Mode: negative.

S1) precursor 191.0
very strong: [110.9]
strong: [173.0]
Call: Ion formula probably C6H7O7-.

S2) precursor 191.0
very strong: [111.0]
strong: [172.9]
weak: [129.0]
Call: Ion formula probably C6H7O7-.

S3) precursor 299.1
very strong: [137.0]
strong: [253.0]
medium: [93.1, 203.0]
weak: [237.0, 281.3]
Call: Ion formula probably C13H15O8-.

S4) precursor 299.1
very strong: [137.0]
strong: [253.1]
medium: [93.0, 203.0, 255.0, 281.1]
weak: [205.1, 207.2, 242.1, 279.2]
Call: Ion formula probably C13H15O8-. A better scan would help confirm this.

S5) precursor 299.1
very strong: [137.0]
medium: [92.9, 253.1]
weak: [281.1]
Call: Ion formula probably C13H15O8-.

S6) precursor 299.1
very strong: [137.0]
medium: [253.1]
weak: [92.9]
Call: Ion formula probably C13H15O8-. Confidence 0.62.

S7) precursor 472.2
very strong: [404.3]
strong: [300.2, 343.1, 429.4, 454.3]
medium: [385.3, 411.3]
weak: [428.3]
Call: Ion formula probably C20H22N7O7-.

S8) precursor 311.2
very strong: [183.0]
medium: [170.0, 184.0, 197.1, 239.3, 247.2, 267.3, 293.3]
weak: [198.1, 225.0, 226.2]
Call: [M-H]- of C17H28O3S; a weak lead is C11-LAS, CCCCCCC(CCCC)c1ccc(S(=O)(=O)O)cc1 or something close to it. Confidence 0.51.
Possible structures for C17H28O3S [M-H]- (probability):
- 11% C11-LAS, CCCCCCC(CCCC)c1ccc(S(=O)(=O)O)cc1
- 4% 4-undecylbenzenesulfonic acid, CCCCCCCCCCCc1ccc(S(=O)(=O)O)cc1
- 85% something else

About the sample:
Mass spectrometer: LTQ-FT
